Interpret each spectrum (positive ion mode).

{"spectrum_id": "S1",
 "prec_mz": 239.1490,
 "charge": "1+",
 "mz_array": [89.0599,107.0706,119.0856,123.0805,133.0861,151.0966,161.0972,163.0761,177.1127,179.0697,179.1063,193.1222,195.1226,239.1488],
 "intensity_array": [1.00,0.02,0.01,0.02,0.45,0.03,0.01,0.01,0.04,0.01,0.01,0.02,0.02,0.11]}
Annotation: [M+H]+ of C10H22O6, probably pentaethylene glycol, OCCOCCOCCOCCOCCO. Class: Organooxygen compounds. Retention 65 s.
Annotated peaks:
  89.0599: C4H9O2+ from *CCOCCO
  133.0861: C6H13O3+ from *CCOCCOCCO
  239.1488: C10H23O6+ precursor
Chance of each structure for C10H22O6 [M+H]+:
  pentaethylene glycol, OCCOCCOCCOCCOCCO: 90%
  other: 10%

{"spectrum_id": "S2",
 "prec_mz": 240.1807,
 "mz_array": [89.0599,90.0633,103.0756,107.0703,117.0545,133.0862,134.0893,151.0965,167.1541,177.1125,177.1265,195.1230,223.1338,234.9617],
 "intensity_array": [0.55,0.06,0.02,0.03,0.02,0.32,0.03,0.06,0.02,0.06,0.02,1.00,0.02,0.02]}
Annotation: [M+NH4]+ of C10H22O5, probably 3,6,9,12-Tetraoxatetradecan-1-ol, CCOCCOCCOCCOCCO. Class: Organooxygen compounds. Retention 76 s.
Annotated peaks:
  89.0599: C4H9O2+
  151.0965: C6H15O4+ from *OCCOCCOCCO
  177.1125: C8H17O4+ loss of C2H9NO
  195.1230: C8H19O5+ loss of C2H7N
Chance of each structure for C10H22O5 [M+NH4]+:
  3,6,9,12-Tetraoxatetradecan-1-ol, CCOCCOCCOCCOCCO: 73%
  other: 27%

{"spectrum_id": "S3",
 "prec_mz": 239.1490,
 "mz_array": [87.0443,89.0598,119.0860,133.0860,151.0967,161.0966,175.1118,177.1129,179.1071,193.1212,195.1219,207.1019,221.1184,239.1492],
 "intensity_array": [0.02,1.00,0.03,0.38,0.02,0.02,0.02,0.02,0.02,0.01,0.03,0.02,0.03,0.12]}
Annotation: [M+H]+ of C10H22O6, probably pentaethylene glycol, OCCOCCOCCOCCOCCO. Class: Organooxygen compounds. Retention 81 s.
Annotated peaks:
  89.0598: C4H9O2+ from *CCOCCO
  133.0860: C6H13O3+ from *CCOCCOCCO
  239.1492: C10H23O6+ precursor
Chance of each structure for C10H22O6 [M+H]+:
  pentaethylene glycol, OCCOCCOCCOCCOCCO: 88%
  other: 12%

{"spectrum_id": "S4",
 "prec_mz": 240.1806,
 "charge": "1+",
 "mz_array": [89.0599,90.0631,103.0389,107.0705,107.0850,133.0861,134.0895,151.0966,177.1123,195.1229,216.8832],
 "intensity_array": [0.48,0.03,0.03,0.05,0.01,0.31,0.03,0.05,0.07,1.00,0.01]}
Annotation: [M+NH4]+ of C10H22O5, probably 3,6,9,12-Tetraoxatetradecan-1-ol, CCOCCOCCOCCOCCO. Retention 82 s.
Annotated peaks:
  89.0599: C4H9O2+
  107.0705: C4H11O3+ from *OCCOCCO
  151.0966: C6H15O4+ from *OCCOCCOCCO
  177.1123: C8H17O4+ loss of C2H9NO
  195.1229: C8H19O5+ loss of C2H7N
Chance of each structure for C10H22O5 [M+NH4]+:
  3,6,9,12-Tetraoxatetradecan-1-ol, CCOCCOCCOCCOCCO: 73%
  other: 27%

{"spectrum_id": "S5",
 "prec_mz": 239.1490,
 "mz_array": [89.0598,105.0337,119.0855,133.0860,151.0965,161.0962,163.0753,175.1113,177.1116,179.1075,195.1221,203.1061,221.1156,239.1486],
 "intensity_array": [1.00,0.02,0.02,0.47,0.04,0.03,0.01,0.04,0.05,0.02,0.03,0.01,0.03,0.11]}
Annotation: [M+H]+ of C10H22O6, probably pentaethylene glycol, OCCOCCOCCOCCOCCO. Class: Organooxygen compounds. Retention 86 s.
Annotated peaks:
  89.0598: C4H9O2+ from *CCOCCO
  133.0860: C6H13O3+ from *CCOCCOCCO
  151.0965: C6H15O4+ from *OCCOCCOCCO
  177.1116: C8H17O4+ from *CCOCCOCCOCCO
  239.1486: C10H23O6+ precursor
Chance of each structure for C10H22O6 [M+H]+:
  pentaethylene glycol, OCCOCCOCCOCCOCCO: 89%
  other: 11%

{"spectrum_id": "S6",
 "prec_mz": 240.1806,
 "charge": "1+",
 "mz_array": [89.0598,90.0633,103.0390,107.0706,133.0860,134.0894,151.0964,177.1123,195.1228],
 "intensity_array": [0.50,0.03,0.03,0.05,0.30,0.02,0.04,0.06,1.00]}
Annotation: [M+NH4]+ of C10H22O5, probably 3,6,9,12-Tetraoxatetradecan-1-ol, CCOCCOCCOCCOCCO. Class: Organooxygen compounds. Retention 87 s.
Annotated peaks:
  89.0598: C4H9O2+
  107.0706: C4H11O3+ from *OCCOCCO
  151.0964: C6H15O4+ from *OCCOCCOCCO
  177.1123: C8H17O4+ loss of C2H9NO
  195.1228: C8H19O5+ loss of C2H7N
Chance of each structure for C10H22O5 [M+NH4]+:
  3,6,9,12-Tetraoxatetradecan-1-ol, CCOCCOCCOCCOCCO: 73%
  other: 27%

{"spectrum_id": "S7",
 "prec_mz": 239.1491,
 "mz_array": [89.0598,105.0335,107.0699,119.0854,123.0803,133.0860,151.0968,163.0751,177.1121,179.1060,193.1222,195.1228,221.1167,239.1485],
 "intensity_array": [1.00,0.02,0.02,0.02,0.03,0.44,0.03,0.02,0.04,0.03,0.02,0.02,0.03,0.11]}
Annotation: [M+H]+ of C10H22O6, probably pentaethylene glycol, OCCOCCOCCOCCOCCO. Class: Organooxygen compounds. Retention 92 s.
Annotated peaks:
  89.0598: C4H9O2+ from *CCOCCO
  133.0860: C6H13O3+ from *CCOCCOCCO
  239.1485: C10H23O6+ precursor
Chance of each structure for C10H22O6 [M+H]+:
  pentaethylene glycol, OCCOCCOCCOCCOCCO: 89%
  other: 11%

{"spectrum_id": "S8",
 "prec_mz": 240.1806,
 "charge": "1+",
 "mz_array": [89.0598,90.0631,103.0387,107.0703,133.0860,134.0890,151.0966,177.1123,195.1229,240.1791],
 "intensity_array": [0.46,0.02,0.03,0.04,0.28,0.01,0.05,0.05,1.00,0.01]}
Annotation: [M+NH4]+ of C10H22O5, probably 3,6,9,12-Tetraoxatetradecan-1-ol, CCOCCOCCOCCOCCO. Retention 97 s.
Annotated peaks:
  89.0598: C4H9O2+
  151.0966: C6H15O4+ from *OCCOCCOCCO
  177.1123: C8H17O4+ loss of C2H9NO
  195.1229: C8H19O5+ loss of C2H7N
  240.1791: C10H26NO5+ precursor
Chance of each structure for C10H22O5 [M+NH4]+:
  3,6,9,12-Tetraoxatetradecan-1-ol, CCOCCOCCOCCOCCO: 73%
  other: 27%

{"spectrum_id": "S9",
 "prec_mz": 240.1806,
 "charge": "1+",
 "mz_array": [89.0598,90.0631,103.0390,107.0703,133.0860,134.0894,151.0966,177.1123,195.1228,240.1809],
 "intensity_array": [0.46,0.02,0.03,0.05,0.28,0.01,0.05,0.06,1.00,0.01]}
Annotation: [M+NH4]+ of C10H22O5, probably 3,6,9,12-Tetraoxatetradecan-1-ol, CCOCCOCCOCCOCCO. Class: Organooxygen compounds. Retention 103 s.
Annotated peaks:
  89.0598: C4H9O2+
  107.0703: C4H11O3+ from *OCCOCCO
  151.0966: C6H15O4+ from *OCCOCCOCCO
  177.1123: C8H17O4+ loss of C2H9NO
  195.1228: C8H19O5+ loss of C2H7N
  240.1809: C10H26NO5+ precursor
Chance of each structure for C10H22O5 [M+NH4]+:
  3,6,9,12-Tetraoxatetradecan-1-ol, CCOCCOCCOCCOCCO: 73%
  other: 27%

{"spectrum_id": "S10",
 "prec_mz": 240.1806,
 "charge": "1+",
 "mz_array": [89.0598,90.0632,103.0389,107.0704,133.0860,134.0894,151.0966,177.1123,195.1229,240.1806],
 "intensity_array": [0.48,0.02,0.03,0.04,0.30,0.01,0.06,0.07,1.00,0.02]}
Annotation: [M+NH4]+ of C10H22O5, probably 3,6,9,12-Tetraoxatetradecan-1-ol, CCOCCOCCOCCOCCO. Class: Organooxygen compounds. Retention 108 s.
Annotated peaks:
  89.0598: C4H9O2+
  151.0966: C6H15O4+ from *OCCOCCOCCO
  177.1123: C8H17O4+ loss of C2H9NO
  195.1229: C8H19O5+ loss of C2H7N
  240.1806: C10H26NO5+ precursor
Chance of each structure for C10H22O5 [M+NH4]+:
  3,6,9,12-Tetraoxatetradecan-1-ol, CCOCCOCCOCCOCCO: 73%
  other: 27%

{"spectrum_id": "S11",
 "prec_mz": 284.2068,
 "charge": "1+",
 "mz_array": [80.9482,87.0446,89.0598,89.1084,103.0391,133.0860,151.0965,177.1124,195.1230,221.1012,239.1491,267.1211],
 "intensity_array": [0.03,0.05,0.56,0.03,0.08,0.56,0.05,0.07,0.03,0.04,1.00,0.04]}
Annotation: [M+NH4]+ of C12H26O6; best candidate, uncertain: 3,6,9,12,15-Pentaoxaheptadecan-1-ol, CCOCCOCCOCCOCCOCCO. Class: Organooxygen compounds. Retention 109 s.
Annotated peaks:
  87.0446: C4H7O2+
  89.0598: C4H9O2+
  103.0391: C4H7O3+
  133.0860: C6H13O3+
  151.0965: C6H15O4+
  239.1491: C10H23O6+ loss of C2H7N
Chance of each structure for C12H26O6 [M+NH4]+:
  3,6,9,12,15-Pentaoxaheptadecan-1-ol, CCOCCOCCOCCOCCOCCO: 54%
  other: 46%

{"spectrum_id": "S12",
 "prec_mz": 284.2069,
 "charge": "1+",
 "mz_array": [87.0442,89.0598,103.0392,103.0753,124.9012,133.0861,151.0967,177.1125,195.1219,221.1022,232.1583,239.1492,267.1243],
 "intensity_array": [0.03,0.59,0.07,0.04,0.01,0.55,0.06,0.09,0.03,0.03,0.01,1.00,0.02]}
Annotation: [M+NH4]+ of C12H26O6; best candidate, uncertain: 3,6,9,12,15-Pentaoxaheptadecan-1-ol, CCOCCOCCOCCOCCOCCO. Retention 114 s.
Annotated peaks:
  89.0598: C4H9O2+
  103.0392: C4H7O3+
  133.0861: C6H13O3+
  151.0967: C6H15O4+
  239.1492: C10H23O6+ loss of C2H7N
Chance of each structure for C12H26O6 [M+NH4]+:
  3,6,9,12,15-Pentaoxaheptadecan-1-ol, CCOCCOCCOCCOCCOCCO: 54%
  other: 46%

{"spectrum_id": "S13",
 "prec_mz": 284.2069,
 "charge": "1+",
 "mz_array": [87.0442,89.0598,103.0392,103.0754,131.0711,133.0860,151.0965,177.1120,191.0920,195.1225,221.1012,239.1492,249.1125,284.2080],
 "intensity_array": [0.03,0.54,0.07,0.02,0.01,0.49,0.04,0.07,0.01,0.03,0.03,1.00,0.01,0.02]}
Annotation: [M+NH4]+ of C12H26O6; best candidate, uncertain: 3,6,9,12,15-Pentaoxaheptadecan-1-ol, CCOCCOCCOCCOCCOCCO. Class: Organooxygen compounds. Retention 120 s.
Annotated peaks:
  89.0598: C4H9O2+
  103.0392: C4H7O3+
  133.0860: C6H13O3+
  239.1492: C10H23O6+ loss of C2H7N
  284.2080: C12H30NO6+ precursor
Chance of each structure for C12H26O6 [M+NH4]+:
  3,6,9,12,15-Pentaoxaheptadecan-1-ol, CCOCCOCCOCCOCCOCCO: 54%
  other: 46%

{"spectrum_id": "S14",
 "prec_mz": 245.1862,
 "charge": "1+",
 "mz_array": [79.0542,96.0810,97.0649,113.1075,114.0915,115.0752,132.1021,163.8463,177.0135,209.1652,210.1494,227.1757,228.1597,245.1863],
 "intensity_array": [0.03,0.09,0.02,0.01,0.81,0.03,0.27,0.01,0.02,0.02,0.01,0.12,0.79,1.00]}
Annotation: [M+H]+ of C12H24N2O3, probably N-(6-aminohexanoyl)-6-aminohexanoic acid, NCCCCCC(=O)NCCCCCC(=O)O. Class: Fatty Acyls. Retention 125 s.
Annotated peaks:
  96.0810: C6H10N+
  114.0915: C6H12NO+ from *C(=O)CCCCCN
  115.0752: C6H11O2+ from *CCCCCC(=O)O
  132.1021: C6H14NO2+ from *NCCCCCC(=O)O
  227.1757: C12H23N2O2+ loss of H2O
  228.1597: C12H22NO3+ loss of NH3
  245.1863: C12H25N2O3+ precursor
Chance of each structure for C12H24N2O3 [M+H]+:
  N-(6-aminohexanoyl)-6-aminohexanoic acid, NCCCCCC(=O)NCCCCCC(=O)O: 74%
  other: 26%

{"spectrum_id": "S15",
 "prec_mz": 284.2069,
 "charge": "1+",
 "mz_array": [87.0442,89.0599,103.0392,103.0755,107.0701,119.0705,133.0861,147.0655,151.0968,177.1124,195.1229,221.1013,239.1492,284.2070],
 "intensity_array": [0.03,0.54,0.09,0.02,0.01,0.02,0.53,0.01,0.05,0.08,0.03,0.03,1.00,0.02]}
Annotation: [M+NH4]+ of C12H26O6; best candidate, uncertain: 3,6,9,12,15-Pentaoxaheptadecan-1-ol, CCOCCOCCOCCOCCOCCO. Retention 125 s.
Annotated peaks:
  89.0599: C4H9O2+
  103.0392: C4H7O3+
  133.0861: C6H13O3+
  151.0968: C6H15O4+
  239.1492: C10H23O6+ loss of C2H7N
  284.2070: C12H30NO6+ precursor
Chance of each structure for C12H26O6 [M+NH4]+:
  3,6,9,12,15-Pentaoxaheptadecan-1-ol, CCOCCOCCOCCOCCOCCO: 54%
  other: 46%

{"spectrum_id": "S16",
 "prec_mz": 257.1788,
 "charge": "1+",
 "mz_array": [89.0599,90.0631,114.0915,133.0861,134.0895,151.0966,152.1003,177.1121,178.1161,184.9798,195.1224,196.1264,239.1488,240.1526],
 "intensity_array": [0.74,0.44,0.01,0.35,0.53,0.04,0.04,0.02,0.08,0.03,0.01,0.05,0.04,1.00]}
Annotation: The ion is C10H26NO6+. What was isolated is the M+1 isotope of that ion. Retention 126 s.

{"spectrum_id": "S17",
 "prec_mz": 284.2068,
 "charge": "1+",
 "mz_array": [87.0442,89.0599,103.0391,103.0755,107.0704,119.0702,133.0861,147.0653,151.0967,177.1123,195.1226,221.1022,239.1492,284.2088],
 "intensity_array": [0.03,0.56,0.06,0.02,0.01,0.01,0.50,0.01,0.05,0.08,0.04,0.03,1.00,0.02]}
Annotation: [M+NH4]+ of C12H26O6; best candidate, uncertain: 3,6,9,12,15-Pentaoxaheptadecan-1-ol, CCOCCOCCOCCOCCOCCO. Class: Organooxygen compounds. Retention 130 s.
Annotated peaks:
  89.0599: C4H9O2+
  103.0391: C4H7O3+
  133.0861: C6H13O3+
  151.0967: C6H15O4+
  239.1492: C10H23O6+ loss of C2H7N
  284.2088: C12H30NO6+ precursor
Chance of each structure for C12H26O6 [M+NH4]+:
  3,6,9,12,15-Pentaoxaheptadecan-1-ol, CCOCCOCCOCCOCCOCCO: 54%
  other: 46%

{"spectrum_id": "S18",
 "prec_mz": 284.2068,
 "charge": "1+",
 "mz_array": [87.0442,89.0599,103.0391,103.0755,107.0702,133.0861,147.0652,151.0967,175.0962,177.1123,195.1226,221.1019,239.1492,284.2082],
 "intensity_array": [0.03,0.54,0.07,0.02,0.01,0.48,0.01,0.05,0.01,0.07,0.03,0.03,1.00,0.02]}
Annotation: [M+NH4]+ of C12H26O6; best candidate, uncertain: 3,6,9,12,15-Pentaoxaheptadecan-1-ol, CCOCCOCCOCCOCCOCCO. Class: Organooxygen compounds. Retention 135 s.
Annotated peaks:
  89.0599: C4H9O2+
  103.0391: C4H7O3+
  133.0861: C6H13O3+
  151.0967: C6H15O4+
  239.1492: C10H23O6+ loss of C2H7N
  284.2082: C12H30NO6+ precursor
Chance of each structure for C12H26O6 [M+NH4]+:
  3,6,9,12,15-Pentaoxaheptadecan-1-ol, CCOCCOCCOCCOCCOCCO: 54%
  other: 46%

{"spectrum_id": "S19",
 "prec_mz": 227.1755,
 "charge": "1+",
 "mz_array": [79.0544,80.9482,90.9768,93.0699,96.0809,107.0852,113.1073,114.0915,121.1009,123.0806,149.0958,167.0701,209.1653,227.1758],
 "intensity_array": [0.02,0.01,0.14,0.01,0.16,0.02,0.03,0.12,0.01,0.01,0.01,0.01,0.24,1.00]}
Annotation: Best ion formula, uncertain: C12H23N2O2+. Retention 141 s.
Annotated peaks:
  79.0544: C6H7+
  93.0699: C7H9+
  96.0809: C6H10N+
  107.0852: C8H11+
  113.1073: C6H13N2+
  114.0915: C6H12NO+
  121.1009: C9H13+
  123.0806: C8H11O+
  149.0958: C10H13O+ loss of C2H10N2O
  209.1653: C12H21N2O+ loss of H2O
  227.1758: C12H23N2O2+ precursor

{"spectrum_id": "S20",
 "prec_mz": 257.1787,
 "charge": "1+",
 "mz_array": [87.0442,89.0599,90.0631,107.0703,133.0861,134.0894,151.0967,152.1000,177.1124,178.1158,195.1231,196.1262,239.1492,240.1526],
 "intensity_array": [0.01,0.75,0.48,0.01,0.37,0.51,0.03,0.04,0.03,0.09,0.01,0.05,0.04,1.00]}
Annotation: Precursor loses NH3 to 240.1526. Retention 142 s.

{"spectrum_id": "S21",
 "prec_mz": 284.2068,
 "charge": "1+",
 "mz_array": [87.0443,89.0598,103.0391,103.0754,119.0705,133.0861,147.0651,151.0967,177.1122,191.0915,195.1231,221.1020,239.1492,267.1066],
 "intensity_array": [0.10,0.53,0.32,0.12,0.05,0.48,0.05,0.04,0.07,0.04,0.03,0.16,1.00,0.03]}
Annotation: C12H30NO6+; most likely C12H26O6 as [M+NH4]+. No structure assigned. Retention 146 s.
Annotated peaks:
  87.0443: C4H7O2+
  89.0598: C4H9O2+
  103.0391: C4H7O3+
  103.0754: C5H11O2+
  119.0705: C5H11O3+
  133.0861: C6H13O3+
  147.0651: C6H11O4+
  151.0967: C6H15O4+
  239.1492: C10H23O6+ loss of C2H7N

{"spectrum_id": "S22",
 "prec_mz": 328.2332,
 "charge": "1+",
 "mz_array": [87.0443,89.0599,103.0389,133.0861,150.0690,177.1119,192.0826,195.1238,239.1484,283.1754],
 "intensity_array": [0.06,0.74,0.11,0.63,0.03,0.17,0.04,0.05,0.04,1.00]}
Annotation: C14H34NO7+; most likely C14H30O7 as [M+NH4]+. No structure assigned. Class: Organooxygen compounds. Retention 148 s.
Annotated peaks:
  87.0443: C4H7O2+
  89.0599: C4H9O2+
  103.0389: C4H7O3+
  133.0861: C6H13O3+
  177.1119: C8H17O4+
  195.1238: C8H19O5+
  239.1484: C10H23O6+ loss of C4H11NO
  283.1754: C12H27O7+ loss of C2H7N
Chance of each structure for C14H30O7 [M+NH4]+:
  CCOCCOCCOCCOCCOCCOCCO: 58%
  other: 42%

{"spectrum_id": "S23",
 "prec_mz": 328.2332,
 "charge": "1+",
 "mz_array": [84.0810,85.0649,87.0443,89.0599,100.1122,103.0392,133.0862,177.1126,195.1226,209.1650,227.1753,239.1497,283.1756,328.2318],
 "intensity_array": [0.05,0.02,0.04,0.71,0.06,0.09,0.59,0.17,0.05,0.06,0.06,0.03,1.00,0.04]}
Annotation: C14H34NO7+; most likely C14H30O7 as [M+NH4]+. No structure assigned. Class: Organooxygen compounds. Retention 154 s.
Annotated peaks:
  87.0443: C4H7O2+
  89.0599: C4H9O2+
  103.0392: C4H7O3+
  133.0862: C6H13O3+
  177.1126: C8H17O4+
  195.1226: C8H19O5+
  283.1756: C12H27O7+ loss of C2H7N
  328.2318: C14H34NO7+ precursor
Chance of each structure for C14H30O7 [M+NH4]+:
  CCOCCOCCOCCOCCOCCOCCO: 57%
  other: 43%

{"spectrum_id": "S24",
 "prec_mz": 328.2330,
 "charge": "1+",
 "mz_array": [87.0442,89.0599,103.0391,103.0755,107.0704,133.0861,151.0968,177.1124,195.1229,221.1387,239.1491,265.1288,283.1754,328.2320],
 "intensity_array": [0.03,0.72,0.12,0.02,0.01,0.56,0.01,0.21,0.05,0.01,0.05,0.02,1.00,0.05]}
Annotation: C14H34NO7+; most likely C14H30O7 as [M+NH4]+. No structure assigned. Class: Organooxygen compounds. Retention 159 s.
Annotated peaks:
  89.0599: C4H9O2+
  103.0391: C4H7O3+
  133.0861: C6H13O3+
  177.1124: C8H17O4+
  195.1229: C8H19O5+
  239.1491: C10H23O6+ loss of C4H11NO
  283.1754: C12H27O7+ loss of C2H7N
  328.2320: C14H34NO7+ precursor
Chance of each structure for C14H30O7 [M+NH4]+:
  CCOCCOCCOCCOCCOCCOCCO: 58%
  other: 42%

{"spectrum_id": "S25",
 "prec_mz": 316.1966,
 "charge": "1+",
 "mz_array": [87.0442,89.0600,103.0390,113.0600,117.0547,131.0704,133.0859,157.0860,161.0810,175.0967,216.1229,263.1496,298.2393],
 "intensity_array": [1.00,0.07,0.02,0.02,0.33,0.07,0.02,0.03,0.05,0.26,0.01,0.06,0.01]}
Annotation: Best ion formula, uncertain: C12H30NO8+. Retention 162 s.
Annotated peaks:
  87.0442: C4H7O2+
  89.0600: C4H9O2+
  117.0547: C5H9O3+
  131.0704: C6H11O3+
  161.0810: C7H13O4+
  263.1496: C12H23O6+ loss of 2 H2O + NH3

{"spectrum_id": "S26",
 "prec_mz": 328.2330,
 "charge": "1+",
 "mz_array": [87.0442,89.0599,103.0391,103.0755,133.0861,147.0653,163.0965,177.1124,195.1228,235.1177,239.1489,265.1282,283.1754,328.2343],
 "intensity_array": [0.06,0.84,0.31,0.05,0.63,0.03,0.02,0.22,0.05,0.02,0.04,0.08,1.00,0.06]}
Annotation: C14H34NO7+; most likely C14H30O7 as [M+NH4]+. No structure assigned. Class: Organooxygen compounds. Retention 165 s.
Annotated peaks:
  87.0442: C4H7O2+
  89.0599: C4H9O2+
  103.0391: C4H7O3+
  103.0755: C5H11O2+
  133.0861: C6H13O3+
  177.1124: C8H17O4+
  195.1228: C8H19O5+
  239.1489: C10H23O6+ loss of C4H11NO
  283.1754: C12H27O7+ loss of C2H7N
  328.2343: C14H34NO7+ precursor
Chance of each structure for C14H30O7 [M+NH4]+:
  CCOCCOCCOCCOCCOCCOCCO: 38%
  CCC(O)COCCOCCOCCOCCOCCO: 4%
  other: 58%

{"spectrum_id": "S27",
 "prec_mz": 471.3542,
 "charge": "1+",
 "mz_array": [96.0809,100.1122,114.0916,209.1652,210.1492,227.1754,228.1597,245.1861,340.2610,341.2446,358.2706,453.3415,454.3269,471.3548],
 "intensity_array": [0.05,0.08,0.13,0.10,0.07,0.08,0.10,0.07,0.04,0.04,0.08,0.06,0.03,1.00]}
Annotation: Tentatively NCCCCCC(=O)NCCCCCC(=O)NCCCCCC(=O)NCCCCCC(=O)O or a related isomer (C24H46N4O5, [M+H]+). Class: Fatty Acyls. Retention 172 s.
Annotated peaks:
  96.0809: C6H10N+
  100.1122: C6H14N+
  114.0916: C6H12NO+
  209.1652: C12H21N2O+
  210.1492: C12H20NO2+
  227.1754: C12H23N2O2+
  228.1597: C12H22NO3+
  245.1861: C12H25N2O3+
  341.2446: C18H33N2O4+
  358.2706: C18H36N3O4+
  454.3269: C24H44N3O5+ loss of NH3
  471.3548: C24H47N4O5+ precursor
Chance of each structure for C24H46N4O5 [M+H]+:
  NCCCCCC(=O)NCCCCCC(=O)NCCCCCC(=O)NCCCCCC(=O)O: 45%
  other: 55%

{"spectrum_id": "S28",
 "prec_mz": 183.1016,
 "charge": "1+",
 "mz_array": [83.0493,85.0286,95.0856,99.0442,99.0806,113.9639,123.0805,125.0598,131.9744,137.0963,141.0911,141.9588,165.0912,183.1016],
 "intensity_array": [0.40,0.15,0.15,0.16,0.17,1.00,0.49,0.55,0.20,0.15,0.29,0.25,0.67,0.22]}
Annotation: C10H15O3+; most likely C10H14O3 as [M+H]+. No structure assigned. Retention 178 s.
Annotated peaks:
  83.0493: C5H7O+
  85.0286: C4H5O2+ loss of C6H10O
  95.0856: C7H11+ loss of C3H4O3
  99.0442: C5H7O2+ loss of C5H8O
  99.0806: C6H11O+ loss of C4H4O2
  123.0805: C8H11O+ loss of C2H4O2
  125.0598: C7H9O2+ loss of C3H6O
  137.0963: C9H13O+ loss of CH2O2
  141.0911: C8H13O2+ loss of C2H2O
  165.0912: C10H13O2+ loss of H2O
  183.1016: C10H15O3+ precursor

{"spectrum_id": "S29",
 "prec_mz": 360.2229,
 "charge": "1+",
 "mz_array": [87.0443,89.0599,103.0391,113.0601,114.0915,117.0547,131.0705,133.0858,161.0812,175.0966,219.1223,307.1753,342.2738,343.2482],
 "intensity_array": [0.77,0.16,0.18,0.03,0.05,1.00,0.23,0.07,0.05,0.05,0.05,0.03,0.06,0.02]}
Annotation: Best ion formula, uncertain: C14H34NO9+. Another ion of the same compound would help confirm this. Retention 182 s.
Annotated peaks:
  87.0443: C4H7O2+
  89.0599: C4H9O2+
  103.0391: C4H7O3+
  114.0915: C6H12NO+
  117.0547: C5H9O3+
  131.0705: C6H11O3+
  133.0858: C6H13O3+
  161.0812: C7H13O4+
  175.0966: C8H15O4+

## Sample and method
Source given for the study: Ocean Environmental Samples
Acquired on: Q Exactive
Sample: method: Q Exactive LC-MS
Study: 220420 PlumesBlooms EnvMetabOrbi
